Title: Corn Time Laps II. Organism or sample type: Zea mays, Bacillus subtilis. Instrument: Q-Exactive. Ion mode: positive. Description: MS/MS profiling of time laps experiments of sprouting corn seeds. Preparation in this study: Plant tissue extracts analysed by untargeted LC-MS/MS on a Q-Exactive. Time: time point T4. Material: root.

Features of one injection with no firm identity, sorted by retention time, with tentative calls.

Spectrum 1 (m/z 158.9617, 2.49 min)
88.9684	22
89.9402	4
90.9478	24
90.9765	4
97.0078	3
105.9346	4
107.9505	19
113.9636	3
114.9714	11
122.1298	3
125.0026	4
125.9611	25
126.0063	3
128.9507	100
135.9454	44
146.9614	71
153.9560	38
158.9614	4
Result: Reads as inorganic or metal-containing ion.

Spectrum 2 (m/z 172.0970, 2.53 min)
86.0601	3
87.0442	100	C4H7O2+ (loss of C4H7NO)
89.9398	4
107.9504	5
125.9612	4
130.9665	7
148.9771	20
172.0972	27	precursor
Result: Best ion formula, uncertain: C8H14NO3+. May be an in-source fragment.

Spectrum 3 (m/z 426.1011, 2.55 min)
85.0286	6	C4H5O2+
111.0057	2
176.0319	100	C7H7NNaO3+
185.0420	31	C6H10NaO5+
338.0846	21	C13H17NNaO8+ (loss of C3H4O3)
426.1008	71	precursor
Result: C16H21NNaO11+; most likely C16H21NO11 as [M+Na]+. No structure assigned.

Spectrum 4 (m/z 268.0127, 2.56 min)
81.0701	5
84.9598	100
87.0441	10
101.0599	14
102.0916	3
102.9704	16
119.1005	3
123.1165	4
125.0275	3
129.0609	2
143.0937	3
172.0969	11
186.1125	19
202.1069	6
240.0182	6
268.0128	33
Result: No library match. No formula scored well. By mass alone: 101.0599 C5H9O2+, 87.0441 C4H7O2+.

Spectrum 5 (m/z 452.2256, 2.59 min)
81.0697	5	C6H9+
84.0809	48	C5H10N+
115.0393	5	C5H7O3+
123.1169	11	C9H15+
166.1594	33	C11H20N+
192.8112	5
227.2107	6
258.2825	7
265.7471	6
298.2008	100	C16H28NO4+
386.0269	6
452.2272	12	precursor
Result: [M+Na]+ of C21H35NO8; best candidate, uncertain: COC(=O)CCC(=O)OCCN1C(C)(C)CC(OC(=O)CCC(=O)OC)CC1(C)C.
Candidates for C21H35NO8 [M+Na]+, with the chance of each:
COC(=O)CCC(=O)OCCN1C(C)(C)CC(OC(=O)CCC(=O)OC)CC1(C)C: 0.51
something else: 0.49

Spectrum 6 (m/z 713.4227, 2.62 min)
81.0701	5	C6H9+
84.0810	29	C5H10N+
99.0439	4	C5H7O2+
102.0914	9	C5H12NO+
115.0390	8	C5H7O3+
122.1474	5
123.1171	23	C9H15+
159.0653	32	C7H11O4+
166.1599	6	C11H20N+
202.1078	7	C9H16NO4+
216.1236	100	C10H18NO4+
242.1390	8	C12H20NO4+
284.8619	4
285.1790	7
298.2002	33
499.3013	8	C25H43N2O8+
545.4091	4
713.4199	49	precursor
Result: Best ion formula, uncertain: C36H61N2O12+.

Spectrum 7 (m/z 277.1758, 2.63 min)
87.0440	52	C4H7O2+
152.9461	5
158.0810	11	C7H12NO3+
172.0965	100	C8H14NO3+
Result: Best ion formula, uncertain: C12H25N2O5+.

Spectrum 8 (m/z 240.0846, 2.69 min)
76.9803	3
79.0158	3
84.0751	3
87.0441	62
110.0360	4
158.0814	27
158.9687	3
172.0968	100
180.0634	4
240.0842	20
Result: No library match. Candidate ion formulas, none certain: C9H15NNaO5+ (84% of fragment height). By mass alone: 172.0968 C8H14NO3+, 158.0814 C7H12NO3+, 87.0441 C4H7O2+.

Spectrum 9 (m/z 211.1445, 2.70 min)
80.9481	16
81.0703	3	C6H9+
86.0965	39	C5H12N+
95.0855	4	C7H11+
98.0600	7	C5H8NO+
107.0860	3	C8H11+
109.1011	26	C8H13+
111.8526	3
133.1010	4	C10H13+ (loss of CH6N2O2)
135.1168	16	C10H15+ (loss of CH4N2O2)
137.0963	4	C9H13O+ (loss of C2H6N2O)
138.1279	4	C9H16N+ (loss of C2H3NO2)
151.1483	4
167.0706	4
175.1491	4
183.1487	4	C10H19N2O+ (loss of CO)
193.1579	5
211.1442	100	precursor
Result: C11H19N2O2+; most likely C11H18N2O2 as [M+H]+. No structure assigned. A better scan would help confirm this.

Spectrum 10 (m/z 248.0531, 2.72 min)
86.0773	5
88.9693	5
124.0869	8
125.0593	9	C7H9O2+
125.0903	7
187.0242	67	C8H6NNaO3+•
188.0313	20	C8H7NNaO3+ (loss of C2H4O2)
216.0264	46	C9H7NNaO4+ (loss of CH4O)
248.0525	100	precursor
Result: [M+Na]+ of C10H11NO5; best candidate, uncertain: HDMBOA, COc1ccc2c(c1)OC(O)C(=O)N2OC. This ion alone may not settle the call.

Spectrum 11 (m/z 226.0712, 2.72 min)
95.0492	14	C6H7O+
110.0601	12	C6H8NO+
122.0600	9	C7H8NO+
123.0441	10	C7H7O2+
138.0549	9	C7H8NO2+ (loss of C3H4O3)
141.0547	2
151.0265	5
166.0500	100	C8H8NO3+ (loss of C2H4O2)
Result: [M+H]+ of C10H11NO5; best candidate, uncertain: HDMBOA, COc1ccc2c(c1)OC(O)C(=O)N2OC.
Candidates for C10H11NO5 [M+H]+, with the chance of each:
HDMBOA, COc1ccc2c(c1)OC(O)C(=O)N2OC: 0.66
4-hydroxy-2,7-dimethoxy-1,4-benzoxazin-3-one, COc1ccc2c(c1)OC(OC)C(=O)N2O: 0.04
COC(=O)C(=O)Nc1cc(OC)ccc1O (in silico): 0.03
something else: 0.27

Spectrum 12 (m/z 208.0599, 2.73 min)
79.0545	16	C6H7+
84.9598	42
95.0491	46	C6H7O+
109.0648	14	C7H9O+ (loss of C3HNO3)
120.0444	81	C7H6NO+ (loss of C3H4O3)
122.0361	15	C7H6O2+•
125.0596	27	C7H9O2+ (loss of C3HNO2)
134.0236	19	C7H4NO2+ (loss of C3H6O2)
137.0596	17	C8H9O2+ (loss of C2HNO2)
143.9970	18
148.0476	17
149.0472	97	C8H7NO2+•
149.0595	22	C9H9O2+ (loss of CHNO2)
150.0185	42	C7H4NO3+ (loss of C3H6O)
165.0421	100	C8H7NO3+•
166.0499	13	C8H8NO3+ (loss of C2H2O)
167.0534	43
180.0653	24	C9H10NO3+ (loss of CO)
Result: Best ion formula, uncertain: C10H10NO4+.

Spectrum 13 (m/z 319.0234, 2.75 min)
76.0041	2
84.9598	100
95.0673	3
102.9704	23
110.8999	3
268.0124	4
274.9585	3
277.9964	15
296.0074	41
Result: Probably not a sample metabolite as such: calcium adduct ion, CaC12H11N2O6+.

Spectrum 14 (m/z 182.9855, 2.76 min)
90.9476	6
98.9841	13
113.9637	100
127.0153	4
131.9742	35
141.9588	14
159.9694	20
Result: Reads as inorganic or metal-containing ion.

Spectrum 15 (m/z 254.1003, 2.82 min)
87.0442	58	C4H7O2+
88.0945	3
95.1339	4
101.0600	17	C5H9O2+
130.9163	3
172.0970	100	C8H14NO3+ (loss of C2H3NaO2)
186.1126	22	C9H16NO3+ (loss of CHNaO2)
194.0787	6	C8H13NNaO3+ (loss of C2H4O2)
203.1122	4
254.1003	21	precursor
Result: [M+Na]+ of C10H17NO5; best candidate, uncertain: 2-[acetyl(2-acetyloxyethyl)amino]ethyl acetate, CC(=O)OCCN(CCOC(C)=O)C(C)=O. Class: Carboxylic acids and derivatives.
Candidates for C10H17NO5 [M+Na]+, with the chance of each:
2-[acetyl(2-acetyloxyethyl)amino]ethyl acetate, CC(=O)OCCN(CCOC(C)=O)C(C)=O: 0.65
something else: 0.35

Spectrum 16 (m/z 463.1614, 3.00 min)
105.0696	4	C8H9+
141.0550	4
161.0596	100	C10H9O2+
269.0807	12	C16H13O4+
301.1068	51	C17H17O5+
Result: Best ion formula, uncertain: C23H27O10+.

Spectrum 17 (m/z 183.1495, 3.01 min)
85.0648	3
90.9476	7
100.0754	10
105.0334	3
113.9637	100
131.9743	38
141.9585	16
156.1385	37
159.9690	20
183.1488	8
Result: The ion is C10H19N2O+. A better scan would help confirm this. Much of the strong signal is not assigned to this ion.

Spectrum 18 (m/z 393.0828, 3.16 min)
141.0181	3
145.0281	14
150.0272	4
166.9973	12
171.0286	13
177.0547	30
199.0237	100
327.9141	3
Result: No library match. Candidate ion formulas, none certain: C18H17O10+ (88% of fragment height); C19H13N4O6+ (94% of fragment height). Under C18H17O10+: peaks explained: 199.0237 C8H7O6+, 177.0547 C10H9O3+, 171.0286 C7H7O5+, 145.0281 C9H5O2+.

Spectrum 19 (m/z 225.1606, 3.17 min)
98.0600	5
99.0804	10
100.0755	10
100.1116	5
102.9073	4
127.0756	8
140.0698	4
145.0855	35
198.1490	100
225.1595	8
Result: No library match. No formula scored well. Neutral losses: HCN to 198.1490. By mass alone: 127.0756 C7H11O2+, 100.1116 C6H14N+, 100.0755 C5H10NO+, 99.0804 C6H11O+, 98.0600 C5H8NO+.

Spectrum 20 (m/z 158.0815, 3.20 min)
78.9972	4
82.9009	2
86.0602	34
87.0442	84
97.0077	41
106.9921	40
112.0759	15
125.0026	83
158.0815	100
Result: Best ion formula, uncertain: C7H12NO3+.

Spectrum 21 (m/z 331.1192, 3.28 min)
83.0605	100	C4H7N2+
105.0335	2
185.0713	2
249.0657	20	C15H9N2O2+ (loss of C4H6N2)
331.1185	48	precursor
Result: [M+H]+ of C19H14N4O2; best candidate, uncertain: Auranthine, O=C1NC2CCc3nc4ccccc4c(=O)n3C2=Nc2ccccc21. Class: Benzodiazepines.
Candidates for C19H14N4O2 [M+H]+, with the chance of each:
Auranthine, O=C1NC2CCc3nc4ccccc4c(=O)n3C2=Nc2ccccc21: 0.58
Cn1cncc1C1(O)c2ccccc2-n2c1nc1ccccc1c2=O (in silico): 0.03
N#CCCC1NC(=O)c2ccccc2-n2c1nc1ccccc1c2=O: 0.03
something else: 0.36

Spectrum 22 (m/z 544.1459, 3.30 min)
117.0332	2
123.0076	10
141.0182	6	C6H5O4+
145.0285	20	C9H5O2+
147.0441	17	C9H7O2+
165.0554	2
169.0133	56	C7H5O5+
177.0547	100	C10H9O3+
363.0713	9	C17H15O9+
Result: C26H26NO12+; most likely C26H22O12 as [M+NH4]+. No structure assigned.

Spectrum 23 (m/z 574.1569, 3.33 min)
117.0335	3
123.0077	3
141.0184	6	C6H5O4+
145.0285	23	C9H5O2+
169.0132	45	C7H5O5+
177.0547	100	C10H9O3+
195.0648	3
363.0713	10	C17H15O9+
Result: Best ion formula, uncertain: C27H28NO13+.

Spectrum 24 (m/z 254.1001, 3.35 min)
87.0442	60	C4H7O2+
101.0598	11	C5H9O2+
158.0817	3
172.0968	100	C8H14NO3+ (loss of C2H3NaO2)
186.1130	24	C9H16NO3+ (loss of CHNaO2)
194.0804	3
243.7873	3
254.0995	18	precursor
Result: [M+Na]+ of C10H17NO5; best candidate, uncertain: 2-[acetyl(2-acetyloxyethyl)amino]ethyl acetate, CC(=O)OCCN(CCOC(C)=O)C(C)=O.
Candidates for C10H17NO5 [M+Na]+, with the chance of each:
2-[acetyl(2-acetyloxyethyl)amino]ethyl acetate, CC(=O)OCCN(CCOC(C)=O)C(C)=O: 0.65
something else: 0.35

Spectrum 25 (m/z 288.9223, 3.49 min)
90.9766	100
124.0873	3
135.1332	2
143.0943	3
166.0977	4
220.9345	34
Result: Reads as inorganic or metal-containing ion.
